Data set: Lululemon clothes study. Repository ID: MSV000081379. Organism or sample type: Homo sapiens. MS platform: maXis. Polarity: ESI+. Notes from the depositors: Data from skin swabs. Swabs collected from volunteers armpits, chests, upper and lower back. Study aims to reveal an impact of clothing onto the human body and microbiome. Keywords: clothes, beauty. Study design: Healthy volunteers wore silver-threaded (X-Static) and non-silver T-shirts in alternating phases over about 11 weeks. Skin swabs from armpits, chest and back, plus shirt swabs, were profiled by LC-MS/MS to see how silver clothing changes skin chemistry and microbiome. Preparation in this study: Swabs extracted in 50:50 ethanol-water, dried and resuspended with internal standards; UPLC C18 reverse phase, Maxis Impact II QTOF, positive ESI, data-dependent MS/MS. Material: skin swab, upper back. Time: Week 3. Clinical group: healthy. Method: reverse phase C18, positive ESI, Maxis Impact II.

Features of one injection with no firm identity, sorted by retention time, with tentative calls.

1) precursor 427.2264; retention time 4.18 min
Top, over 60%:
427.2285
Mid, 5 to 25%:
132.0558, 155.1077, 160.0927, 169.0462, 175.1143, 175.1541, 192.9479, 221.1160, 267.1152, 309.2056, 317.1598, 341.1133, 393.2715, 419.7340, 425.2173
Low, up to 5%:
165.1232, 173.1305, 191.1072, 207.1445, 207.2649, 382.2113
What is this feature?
Ion formula C20H36NaO8+; adduct and structure open. This ion alone may not settle the call.

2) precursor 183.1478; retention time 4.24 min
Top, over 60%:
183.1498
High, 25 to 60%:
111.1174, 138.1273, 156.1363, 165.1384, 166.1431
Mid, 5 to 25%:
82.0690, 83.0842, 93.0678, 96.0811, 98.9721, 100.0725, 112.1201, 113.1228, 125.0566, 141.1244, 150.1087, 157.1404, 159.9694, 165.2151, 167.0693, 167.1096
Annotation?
Losses from the precursor: H2O to 165.1384, HCN to 156.1363, CH3NO to 138.1273. By mass alone: 111.1174 C8H15+, 83.0842 C6H11+.

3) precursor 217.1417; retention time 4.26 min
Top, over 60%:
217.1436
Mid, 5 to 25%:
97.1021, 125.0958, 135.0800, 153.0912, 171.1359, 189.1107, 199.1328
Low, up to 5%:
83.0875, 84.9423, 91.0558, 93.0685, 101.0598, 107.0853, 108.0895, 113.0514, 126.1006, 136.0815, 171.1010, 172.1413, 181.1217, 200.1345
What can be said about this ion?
[M+H]+ of C11H20O4; best candidate, uncertain: azelaic acid monoethyl ester, CCOC(=O)CCCCCCCC(=O)O.
Candidates for C11H20O4 [M+H]+, with the chance of each: azelaic acid monoethyl ester, CCOC(=O)CCCCCCCC(=O)O (0.52); Undecanedioic acid, O=C(O)CCCCCCCCCC(=O)O (0.03); none of these (0.45)
Assigned peaks: 217.1436 precursor; 199.1328 C11H19O3+ loss of H2O; 189.1107 C9H17O4+ loss of C2H4; 171.1010 C9H15O3+ loss of C2H6O; 153.0912 C9H13O2+ loss of C2H8O2; 135.0800 C9H11O+ loss of C2H10O3; 125.0958 C8H13O+ loss of C3H8O3; 107.0853 C8H11+ loss of C3H10O4; 101.0598 C5H9O2+ loss of C6H12O2; 97.1021 C7H13+ loss of C4H8O4; 93.0685 C7H9+ loss of C4H12O4; 91.0558 C7H7+ loss of C4H14O4

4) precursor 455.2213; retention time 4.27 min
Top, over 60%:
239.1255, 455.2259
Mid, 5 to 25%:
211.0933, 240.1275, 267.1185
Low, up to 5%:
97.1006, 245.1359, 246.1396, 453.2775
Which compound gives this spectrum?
Tentative composition C21H36NaO9+.
Assigned peaks: 455.2259 precursor; 267.1185 C12H20NaO5+ loss of C9H16O4; 211.0933 C9H16NaO4+

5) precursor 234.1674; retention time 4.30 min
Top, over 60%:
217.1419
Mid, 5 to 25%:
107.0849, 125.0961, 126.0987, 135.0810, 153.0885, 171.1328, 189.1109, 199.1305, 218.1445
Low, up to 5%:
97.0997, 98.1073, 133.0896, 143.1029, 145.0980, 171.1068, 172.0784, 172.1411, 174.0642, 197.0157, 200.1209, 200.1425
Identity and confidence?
[M+NH4]+ of C11H20O4; best candidate, uncertain: azelaic acid monoethyl ester, CCOC(=O)CCCCCCCC(=O)O.
Candidates for C11H20O4 [M+NH4]+, with the chance of each: azelaic acid monoethyl ester, CCOC(=O)CCCCCCCC(=O)O (0.61); none of these (0.39)
Assigned peaks: 217.1419 C11H21O4+ loss of NH3; 189.1109 C9H17O4+ loss of C2H7N; 135.0810 C9H11O+ loss of C2H13NO3; 125.0961 C8H13O+ loss of C3H11NO3; 107.0849 C8H11+ loss of C3H13NO4; 97.0997 C7H13+ loss of C4H11NO4

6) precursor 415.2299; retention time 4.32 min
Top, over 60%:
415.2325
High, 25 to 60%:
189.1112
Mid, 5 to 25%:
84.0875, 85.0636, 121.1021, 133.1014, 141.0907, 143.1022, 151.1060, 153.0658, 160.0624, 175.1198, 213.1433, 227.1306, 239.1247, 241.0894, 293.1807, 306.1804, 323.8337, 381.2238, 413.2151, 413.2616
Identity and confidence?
Tentative composition C21H35O8+. A better scan would help confirm this.

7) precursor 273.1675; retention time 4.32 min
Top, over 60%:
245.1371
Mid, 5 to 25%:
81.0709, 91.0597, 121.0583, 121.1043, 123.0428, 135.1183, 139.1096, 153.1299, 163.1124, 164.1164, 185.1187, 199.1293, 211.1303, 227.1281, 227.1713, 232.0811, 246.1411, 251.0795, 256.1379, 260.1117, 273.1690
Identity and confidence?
Candidate ion formulas, none certain: C15H21N4O+ (52% of fragment height). Losses from the precursor: C2H4 to 245.1371. By mass alone: 135.1183 C10H15+, 81.0709 C6H9+.

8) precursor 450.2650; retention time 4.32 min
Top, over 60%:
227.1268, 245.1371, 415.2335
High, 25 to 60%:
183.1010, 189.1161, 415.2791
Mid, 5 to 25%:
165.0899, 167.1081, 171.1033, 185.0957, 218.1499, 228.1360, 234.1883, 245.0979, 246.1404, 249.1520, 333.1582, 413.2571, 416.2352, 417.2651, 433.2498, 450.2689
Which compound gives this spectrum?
Ion formula C21H40NO9+; adduct and structure open. Class: Glycerolipids. A better scan would help confirm this.
Assigned peaks: 450.2689 precursor; 415.2335 C21H35O8+ loss of H2O + NH3; 245.1371 C12H21O5+; 245.0979 C18H13O+; 227.1268 C12H19O4+; 185.0957 C13H13O+; 183.1010 C10H15O3+; 171.1033 C9H15O3+; 167.1081 C10H15O2+; 165.0899 C10H13O2+

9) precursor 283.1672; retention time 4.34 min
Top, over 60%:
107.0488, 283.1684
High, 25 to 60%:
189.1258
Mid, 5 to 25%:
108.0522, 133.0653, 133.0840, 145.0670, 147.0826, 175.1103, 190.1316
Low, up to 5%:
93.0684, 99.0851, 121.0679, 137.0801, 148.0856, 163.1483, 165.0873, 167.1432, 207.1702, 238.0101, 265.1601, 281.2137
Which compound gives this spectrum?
Tentative composition C19H23O2+.
Assigned peaks: 283.1684 precursor; 265.1601 C19H21O+ loss of H2O; 189.1258 C13H17O+ loss of C6H6O; 175.1103 C12H15O+ loss of C7H8O; 167.1432 C11H19O+ loss of C8H4O; 163.1483 C12H19+ loss of C7H4O2; 133.0653 C9H9O+ loss of C10H14O; 107.0488 C7H7O+ loss of C12H16O; 93.0684 C7H9+ loss of C12H14O2

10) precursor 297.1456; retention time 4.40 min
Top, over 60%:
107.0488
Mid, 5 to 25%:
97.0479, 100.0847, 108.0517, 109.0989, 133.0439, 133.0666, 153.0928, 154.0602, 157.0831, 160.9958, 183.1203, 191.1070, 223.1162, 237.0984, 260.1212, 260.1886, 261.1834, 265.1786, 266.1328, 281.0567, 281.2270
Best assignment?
Ion C19H21O3+, likely [M+H]+ of C19H20O3; structure open. A better scan would help confirm this.
Candidates for C19H20O3 [M+H]+, with the chance of each: Platyphyllenone, O=C(C=CCCc1ccc(O)cc1)CCc1ccc(O)cc1 (0.13); none of these (0.87)
Assigned peaks: 191.1070 C12H15O2+ loss of C7H6O; 153.0928 C9H13O2+ loss of C10H8O; 133.0666 C9H9O+ loss of C10H12O2; 107.0488 C7H7O+ loss of C12H14O2

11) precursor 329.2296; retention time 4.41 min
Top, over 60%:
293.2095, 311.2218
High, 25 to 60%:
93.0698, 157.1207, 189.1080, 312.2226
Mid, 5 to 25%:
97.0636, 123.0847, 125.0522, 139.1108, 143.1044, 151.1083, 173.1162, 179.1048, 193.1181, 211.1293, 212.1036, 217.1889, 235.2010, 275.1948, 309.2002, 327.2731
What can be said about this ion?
Tentative composition C18H33O5+. A better scan would help confirm this.

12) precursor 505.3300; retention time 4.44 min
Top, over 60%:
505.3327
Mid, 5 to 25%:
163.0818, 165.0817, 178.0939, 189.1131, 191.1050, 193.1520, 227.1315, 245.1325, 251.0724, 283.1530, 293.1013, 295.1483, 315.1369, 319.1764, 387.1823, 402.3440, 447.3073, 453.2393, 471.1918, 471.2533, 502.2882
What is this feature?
Tentative composition C24H50NaO9+. This ion alone may not settle the call. Some main peaks are unassigned, so the spectrum may be mixed.

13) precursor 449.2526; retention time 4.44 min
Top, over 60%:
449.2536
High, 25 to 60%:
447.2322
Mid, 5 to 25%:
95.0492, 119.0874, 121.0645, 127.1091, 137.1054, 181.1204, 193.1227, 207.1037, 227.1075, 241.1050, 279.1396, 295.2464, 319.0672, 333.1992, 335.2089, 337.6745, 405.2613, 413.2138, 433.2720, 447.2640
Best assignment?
Tentative composition C25H37O7+. A better scan would help confirm this.

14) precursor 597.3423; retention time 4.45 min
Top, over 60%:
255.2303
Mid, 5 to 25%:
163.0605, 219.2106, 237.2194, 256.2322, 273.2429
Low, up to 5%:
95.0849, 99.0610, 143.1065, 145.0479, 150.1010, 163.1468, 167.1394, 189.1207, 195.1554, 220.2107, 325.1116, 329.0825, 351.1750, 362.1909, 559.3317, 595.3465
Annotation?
Tentative composition C28H53O13+. A better scan would help confirm this.
Candidates for C28H52O13 [M+H]+, with the chance of each: CC(CCCCCCCCCCCCCC(=O)O)OC1OC(CO)C(O)C(O)C1OC1OC(CO)C(O)C(O)C1O (0.06); O=C(O)CCCCCCCCCCCCCCCOC1OC(CO)C(O)C(O)C1OC1OC(CO)C(O)C(O)C1O (0.04); O=C(O)CCCCCCCCCCCCCCCOC1OC(CO)C(OC2OC(CO)C(O)C(O)C2O)C(O)C1O (0.03); CCCCCCCC(O)C(CCCCCC)C(=O)OCC1OC(OC2OC(CO)C(O)C(O)C2O)C(O)C(O)C1O (0.03); none of these (0.84)
Assigned peaks: 273.2429 C16H33O3+; 255.2303 C16H31O2+; 237.2194 C16H29O+; 219.2106 C16H27+; 163.0605 C6H11O5+; 143.1065 C8H15O2+; 95.0849 C7H11+

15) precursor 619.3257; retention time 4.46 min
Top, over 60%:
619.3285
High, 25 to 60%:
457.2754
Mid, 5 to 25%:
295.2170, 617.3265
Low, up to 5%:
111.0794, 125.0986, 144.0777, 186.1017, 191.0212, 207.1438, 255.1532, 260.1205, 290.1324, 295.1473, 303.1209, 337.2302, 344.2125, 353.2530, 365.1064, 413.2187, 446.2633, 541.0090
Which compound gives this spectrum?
Tentative composition C28H52NaO13+. This ion alone may not settle the call.
Assigned peaks: 457.2754 C22H42NaO8+ loss of C6H10O5; 413.2187 C19H34NaO8+; 353.2530 C17H37O7+

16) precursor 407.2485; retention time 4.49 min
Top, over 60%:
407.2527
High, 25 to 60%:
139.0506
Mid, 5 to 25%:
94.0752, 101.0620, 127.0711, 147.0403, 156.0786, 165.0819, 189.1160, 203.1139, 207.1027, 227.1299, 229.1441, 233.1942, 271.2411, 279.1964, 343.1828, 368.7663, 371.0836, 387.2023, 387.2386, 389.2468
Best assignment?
No confident match or formula.

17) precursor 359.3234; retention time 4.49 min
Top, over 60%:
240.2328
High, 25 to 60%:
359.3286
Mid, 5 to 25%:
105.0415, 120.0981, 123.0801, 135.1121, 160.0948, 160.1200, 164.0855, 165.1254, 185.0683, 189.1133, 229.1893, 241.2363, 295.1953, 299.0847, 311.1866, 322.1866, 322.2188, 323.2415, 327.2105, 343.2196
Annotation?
Ion formula C20H43N2O3+; adduct and structure open. A better scan would help confirm this. Some main peaks are unassigned, so the spectrum may be mixed.

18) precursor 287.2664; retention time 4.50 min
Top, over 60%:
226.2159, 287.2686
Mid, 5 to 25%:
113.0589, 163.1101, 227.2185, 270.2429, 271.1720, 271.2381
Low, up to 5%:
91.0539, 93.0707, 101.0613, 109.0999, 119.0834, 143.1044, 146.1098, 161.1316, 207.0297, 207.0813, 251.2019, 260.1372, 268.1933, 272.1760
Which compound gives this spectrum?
Tentative composition C16H35N2O2+. A better scan would help confirm this.
Candidates for C16H34N2O2 [M+H]+, with the chance of each: N-[2-(2-hydroxyethylamino)ethyl]dodecanamide, CCCCCCCCCCCC(=O)NCCNCCO (0.09); N-[2-(2-aminoethoxy)ethyl]dodecanamide, CCCCCCCCCCCC(=O)NCCOCCN (0.03); CCCCN(CCO)C(=O)CCC(CCN)C(C)(C)C (0.03); none of these (0.85)
Assigned peaks: 287.2686 precursor; 271.2381 C15H31N2O2+ loss of CH4; 270.2429 C16H32NO2+ loss of NH3; 226.2159 C14H28NO+ loss of C2H7NO; 113.0589 C6H9O2+ loss of C10H26N2; 93.0707 C7H9+ loss of C9H26N2O2

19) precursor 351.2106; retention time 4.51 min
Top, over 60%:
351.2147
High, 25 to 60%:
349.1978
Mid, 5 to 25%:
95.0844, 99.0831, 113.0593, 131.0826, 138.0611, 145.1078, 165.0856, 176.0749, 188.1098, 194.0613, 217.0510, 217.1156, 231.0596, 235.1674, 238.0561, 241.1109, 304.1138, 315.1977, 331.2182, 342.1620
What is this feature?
Tentative composition C18H32NaO5+. This ion alone may not settle the call. Some main peaks are unassigned, so the spectrum may be mixed.

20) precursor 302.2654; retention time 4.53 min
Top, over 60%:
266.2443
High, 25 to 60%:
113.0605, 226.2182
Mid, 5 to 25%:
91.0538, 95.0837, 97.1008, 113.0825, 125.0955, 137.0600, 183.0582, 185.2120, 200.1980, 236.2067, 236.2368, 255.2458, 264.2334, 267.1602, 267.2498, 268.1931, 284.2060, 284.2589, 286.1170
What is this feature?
Tentative composition C17H36NO3+. A better scan would help confirm this.

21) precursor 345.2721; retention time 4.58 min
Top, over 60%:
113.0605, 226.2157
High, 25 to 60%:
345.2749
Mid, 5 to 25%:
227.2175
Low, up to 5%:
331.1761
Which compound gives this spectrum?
Tentative composition C18H37N2O4+. A better scan would help confirm this.
Candidates for C18H36N2O4 [M+H]+, with the chance of each: CCCCCCCCCCCC(=O)NCCN(CCO)CC(=O)O (0.32); none of these (0.68)
Assigned peaks: 345.2749 precursor; 226.2157 C14H28NO+ loss of C4H9NO3; 113.0605 C6H9O2+

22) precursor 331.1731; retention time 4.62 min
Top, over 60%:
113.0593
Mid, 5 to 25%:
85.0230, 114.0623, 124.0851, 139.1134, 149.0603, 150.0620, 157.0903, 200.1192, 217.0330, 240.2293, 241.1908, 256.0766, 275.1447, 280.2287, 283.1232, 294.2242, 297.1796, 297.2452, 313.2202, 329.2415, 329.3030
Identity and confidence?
Tentative composition C16H27O7+.
Candidates for C16H26O7 [M+H]+, with the chance of each: Tetraethylene glycol dimethacrylate, C=C(C)C(=O)OCCOCCOCCOCCOC(=O)C(=C)C (0.44); none of these (0.56)
Assigned peaks: 217.0330 C8H9O7+ loss of C8H18; 149.0603 C9H9O2+ loss of C7H18O5; 139.1134 C9H15O+ loss of C7H12O6; 113.0593 C6H9O2+
